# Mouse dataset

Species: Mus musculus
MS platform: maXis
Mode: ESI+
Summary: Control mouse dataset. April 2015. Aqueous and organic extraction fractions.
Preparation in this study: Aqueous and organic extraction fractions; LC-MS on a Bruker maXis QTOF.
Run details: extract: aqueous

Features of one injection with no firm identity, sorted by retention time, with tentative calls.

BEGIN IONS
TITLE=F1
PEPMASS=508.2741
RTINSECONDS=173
461.229 43
354.171 32 C21H24NO4+
353.177 37
279.134 92 C14H19N2O4+
258.145 44
240.133 31 C11H18N3O3+
225.121 32
214.154 36 C10H20N3O2+
201.119 41
197.129 100 C10H17N2O2+
196.143 42 C10H18N3O+
187.108 36 C8H15N2O3+
186.086 60 C7H12N3O3+
147.113 42 C6H15N2O2+
129.102 83
120.080 70
110.070 71 C5H8N3+
101.071 38 C4H9N2O+
END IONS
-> Best ion formula, uncertain: C24H38N5O7+. This ion alone may not settle the call. Confidence 0.68.

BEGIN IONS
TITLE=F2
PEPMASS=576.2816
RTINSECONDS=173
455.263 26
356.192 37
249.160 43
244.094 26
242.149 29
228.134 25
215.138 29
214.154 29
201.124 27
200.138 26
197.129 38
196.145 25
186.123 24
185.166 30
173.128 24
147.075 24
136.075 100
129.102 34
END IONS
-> Small ions: 147.075 C5H11N2O3+. No confident formula. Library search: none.

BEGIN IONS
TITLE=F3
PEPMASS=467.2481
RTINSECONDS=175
282.152 5
281.149 22 C14H21N2O4+
235.144 7 C13H19N2O2+
187.108 13 C8H15N2O3+
187.073 4
160.115 5
159.112 49 C7H15N2O2+
137.078 9
136.075 100 C8H10NO+
129.102 10
120.080 14
119.049 4 C8H7O+
110.071 5 C5H8N3+
END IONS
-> Likely formula C22H34N4O7 ([M+H]+, ion C22H35N4O7+). Confidence 0.86.
Chance of each structure for C22H34N4O7 [M+H]+: CC(C)C(NC(=O)C(Cc1ccc(O)cc1)NC(=O)C(NC(=O)C(N)CO)C(C)C)C(=O)O (in silico) (0.22); something else (0.78)

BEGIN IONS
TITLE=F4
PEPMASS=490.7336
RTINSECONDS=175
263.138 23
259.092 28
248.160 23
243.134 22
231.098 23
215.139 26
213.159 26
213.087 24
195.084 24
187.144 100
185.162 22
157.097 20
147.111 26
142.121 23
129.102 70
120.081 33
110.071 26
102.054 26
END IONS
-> Small ions: 147.111 C6H15N2O2+, 110.071 C5H8N3+. No confident formula. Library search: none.

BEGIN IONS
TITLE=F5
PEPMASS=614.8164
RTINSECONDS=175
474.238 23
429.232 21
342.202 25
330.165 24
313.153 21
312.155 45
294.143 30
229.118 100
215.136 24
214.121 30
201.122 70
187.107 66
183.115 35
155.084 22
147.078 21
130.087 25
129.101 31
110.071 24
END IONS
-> Small ions: 130.087 C6H12NO2+. No confident formula. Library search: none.

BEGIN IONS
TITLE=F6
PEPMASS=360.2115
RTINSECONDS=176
247.112 36
243.133 85 C11H19N2O4+
229.117 33 C10H17N2O4+
215.139 30 C10H19N2O3+
201.124 100 C9H17N2O3+
197.128 96 C10H17N2O2+
185.165 27 C10H21N2O+
183.112 39 C9H15N2O2+
175.118 20
169.132 27 C9H17N2O+
157.097 25 C7H13N2O2+
143.117 22 C7H15N2O+
132.102 42 C6H14NO2+
129.101 42
120.080 37
118.086 18 C5H12NO2+
110.070 28
102.055 45 C4H8NO2+
END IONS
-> Tentatively Glu-Leu-Val, CC(C)CC(NC(=O)C(N)CCC(=O)O)C(=O)NC(C(=O)O)C(C)C or a related isomer (C16H29N3O6, [M+H]+). Confidence 0.51.
Chance of each structure for C16H29N3O6 [M+H]+: Val-Glu-Leu, CC(C)CC(NC(=O)C(CCC(=O)O)NC(=O)C(N)C(C)C)C(=O)O (0.11); Glu-Leu-Val, CC(C)CC(NC(=O)C(N)CCC(=O)O)C(=O)NC(C(=O)O)C(C)C (0.06); Val-Glu-Ile, CCC(C)C(NC(=O)C(CCC(=O)O)NC(=O)C(N)C(C)C)C(=O)O (0.06); Glu-Val-Leu, CC(C)CC(NC(=O)C(NC(=O)C(N)CCC(=O)O)C(C)C)C(=O)O (0.04); Glu-Ile-Val, CCC(C)C(NC(=O)C(N)CCC(=O)O)C(=O)NC(C(=O)O)C(C)C (0.03); something else (0.70)

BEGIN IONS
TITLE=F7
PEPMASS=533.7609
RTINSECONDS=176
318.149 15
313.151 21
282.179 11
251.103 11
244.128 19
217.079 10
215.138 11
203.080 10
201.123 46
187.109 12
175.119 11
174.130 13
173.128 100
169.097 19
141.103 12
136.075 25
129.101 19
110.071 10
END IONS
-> Small ions: 110.071 C5H8N3+. No confident formula. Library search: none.

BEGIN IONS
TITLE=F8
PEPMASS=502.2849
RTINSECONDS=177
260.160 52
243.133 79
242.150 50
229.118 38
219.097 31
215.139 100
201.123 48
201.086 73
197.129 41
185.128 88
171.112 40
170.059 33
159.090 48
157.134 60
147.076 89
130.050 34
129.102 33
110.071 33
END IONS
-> Small ions: 157.134 C8H17N2O+, 130.050 C5H8NO3+, 110.071 C5H8N3+. No confident formula. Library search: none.

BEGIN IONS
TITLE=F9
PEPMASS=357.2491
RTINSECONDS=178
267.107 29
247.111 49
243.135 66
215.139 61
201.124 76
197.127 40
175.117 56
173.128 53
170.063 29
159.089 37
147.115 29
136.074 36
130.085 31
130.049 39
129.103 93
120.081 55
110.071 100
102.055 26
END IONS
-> Small ions: 102.055 C4H8NO2+. Candidate ion formulas, none certain: C17H33N4O4+ (64% of fragment height). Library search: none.

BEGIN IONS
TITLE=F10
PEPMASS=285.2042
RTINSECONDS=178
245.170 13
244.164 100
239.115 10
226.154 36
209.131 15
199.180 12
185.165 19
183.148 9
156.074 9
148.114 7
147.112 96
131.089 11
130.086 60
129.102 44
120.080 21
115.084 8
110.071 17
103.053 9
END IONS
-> Small ions: 110.071 C5H8N3+. No confident formula. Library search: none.

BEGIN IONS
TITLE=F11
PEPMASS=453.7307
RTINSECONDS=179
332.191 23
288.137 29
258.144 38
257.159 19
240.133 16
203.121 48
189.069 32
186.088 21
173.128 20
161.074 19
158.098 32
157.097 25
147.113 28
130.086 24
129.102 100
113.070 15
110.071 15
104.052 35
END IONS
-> Small ions: 130.086 C6H12NO2+, 113.070 C5H9N2O+. No confident formula. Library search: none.

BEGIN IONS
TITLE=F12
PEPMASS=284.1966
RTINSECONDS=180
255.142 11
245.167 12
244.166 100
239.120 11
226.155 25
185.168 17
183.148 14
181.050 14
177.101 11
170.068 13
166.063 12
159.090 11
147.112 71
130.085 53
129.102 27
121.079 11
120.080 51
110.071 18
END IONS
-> Small ions: 147.112 C6H15N2O2+, 110.071 C5H8N3+. No confident formula. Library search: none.

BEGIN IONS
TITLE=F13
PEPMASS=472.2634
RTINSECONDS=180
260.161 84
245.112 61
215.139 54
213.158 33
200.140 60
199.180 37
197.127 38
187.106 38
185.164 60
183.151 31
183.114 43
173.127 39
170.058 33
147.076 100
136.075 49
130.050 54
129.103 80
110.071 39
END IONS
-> Small ions: 147.076 C5H11N2O3+, 130.050 C5H8NO3+. No confident formula. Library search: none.

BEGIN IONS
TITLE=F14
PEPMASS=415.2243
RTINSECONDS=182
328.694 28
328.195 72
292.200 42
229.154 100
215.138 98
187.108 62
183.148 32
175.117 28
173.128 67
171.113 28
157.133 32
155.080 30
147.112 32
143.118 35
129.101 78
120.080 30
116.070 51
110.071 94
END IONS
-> Small ions: 147.112 C6H15N2O2+, 143.118 C7H15N2O+, 116.070 C5H10NO2+. No confident formula. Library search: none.

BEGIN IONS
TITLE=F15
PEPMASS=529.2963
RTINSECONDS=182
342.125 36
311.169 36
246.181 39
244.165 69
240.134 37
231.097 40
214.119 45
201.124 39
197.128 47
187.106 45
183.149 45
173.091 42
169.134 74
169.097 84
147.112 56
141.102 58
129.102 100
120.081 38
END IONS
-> Small ions: 173.091 C7H13N2O3+, 169.134 C9H17N2O+, 147.112 C6H15N2O2+. No confident formula. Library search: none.

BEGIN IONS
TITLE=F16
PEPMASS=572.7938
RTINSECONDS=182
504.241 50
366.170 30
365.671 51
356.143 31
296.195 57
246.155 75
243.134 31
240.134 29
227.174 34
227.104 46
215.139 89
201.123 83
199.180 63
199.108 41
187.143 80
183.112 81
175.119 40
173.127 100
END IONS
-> No confident formula. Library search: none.

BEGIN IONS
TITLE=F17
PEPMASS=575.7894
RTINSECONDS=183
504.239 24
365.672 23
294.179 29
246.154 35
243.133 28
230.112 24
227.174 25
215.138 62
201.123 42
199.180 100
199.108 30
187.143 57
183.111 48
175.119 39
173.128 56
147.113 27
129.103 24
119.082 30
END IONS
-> No confident formula. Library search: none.

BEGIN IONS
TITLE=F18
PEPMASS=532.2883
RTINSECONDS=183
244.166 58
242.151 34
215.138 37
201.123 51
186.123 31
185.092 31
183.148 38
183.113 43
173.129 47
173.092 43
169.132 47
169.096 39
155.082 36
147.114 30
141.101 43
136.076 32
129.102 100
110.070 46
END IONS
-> Small ions: 136.076 C8H10NO+. No confident formula. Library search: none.

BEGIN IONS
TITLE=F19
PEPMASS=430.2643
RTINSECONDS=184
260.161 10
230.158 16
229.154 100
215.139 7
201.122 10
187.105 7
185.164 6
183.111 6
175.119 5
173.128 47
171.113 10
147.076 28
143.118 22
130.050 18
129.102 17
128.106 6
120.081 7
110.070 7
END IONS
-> Small ions: 143.118 C7H15N2O+, 130.050 C5H8NO3+. No confident formula. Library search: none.

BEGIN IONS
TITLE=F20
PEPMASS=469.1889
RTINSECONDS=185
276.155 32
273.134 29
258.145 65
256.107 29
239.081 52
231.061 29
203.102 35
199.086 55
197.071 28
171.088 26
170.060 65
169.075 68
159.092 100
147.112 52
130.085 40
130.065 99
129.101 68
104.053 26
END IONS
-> Small ions: 147.112 C6H15N2O2+, 130.065 C9H8N+. Candidate ion formulas, none certain: C24H29N4O4S+ (96% of fragment height); C20H29N4O9+ (96% of fragment height). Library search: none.

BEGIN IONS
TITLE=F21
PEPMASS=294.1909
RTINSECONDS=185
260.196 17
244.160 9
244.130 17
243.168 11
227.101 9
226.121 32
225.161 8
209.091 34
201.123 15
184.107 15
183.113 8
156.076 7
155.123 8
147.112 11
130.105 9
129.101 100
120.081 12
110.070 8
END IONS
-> Small ions: 147.112 C6H15N2O2+. Candidate ion formulas, none certain: C14H24N5O2+ (74% of fragment height). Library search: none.

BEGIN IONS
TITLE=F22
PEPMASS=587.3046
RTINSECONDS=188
319.132 27
318.129 100
300.152 13
244.127 13 C8H16N6O3+•
227.176 16 C12H23N2O2+
221.077 16
203.100 21
201.121 14
199.180 17 C11H23N2O+
197.129 15 C10H17N2O2+
187.108 34 C8H15N2O3+
185.091 38 C8H13N2O3+
173.128 14 C8H17N2O2+
171.113 25 C8H15N2O2+
157.095 14
143.117 14 C7H15N2O+
129.101 19
110.071 16 C5H8N3+
END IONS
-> Likely formula C25H42N6O10 ([M+H]+, ion C25H43N6O10+). A better scan would help confirm this. Confidence 0.82.

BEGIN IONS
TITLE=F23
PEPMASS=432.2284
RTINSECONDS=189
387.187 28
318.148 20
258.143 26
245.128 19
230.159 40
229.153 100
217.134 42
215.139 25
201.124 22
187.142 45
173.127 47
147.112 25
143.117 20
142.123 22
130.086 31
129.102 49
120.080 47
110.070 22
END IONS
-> Small ions: 147.112 C6H15N2O2+, 142.123 C8H16NO+. No confident formula. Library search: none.

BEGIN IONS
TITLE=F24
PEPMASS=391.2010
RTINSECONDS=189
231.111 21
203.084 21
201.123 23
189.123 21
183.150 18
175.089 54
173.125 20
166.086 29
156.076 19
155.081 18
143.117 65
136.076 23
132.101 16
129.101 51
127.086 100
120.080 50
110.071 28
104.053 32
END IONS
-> Small ions: 110.071 C5H8N3+. No confident formula. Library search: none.

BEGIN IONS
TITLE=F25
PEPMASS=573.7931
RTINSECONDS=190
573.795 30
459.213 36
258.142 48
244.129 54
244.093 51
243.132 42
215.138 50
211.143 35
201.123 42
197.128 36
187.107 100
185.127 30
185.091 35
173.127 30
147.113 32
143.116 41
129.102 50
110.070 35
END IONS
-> Small ions: 110.070 C5H8N3+. No confident formula. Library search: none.
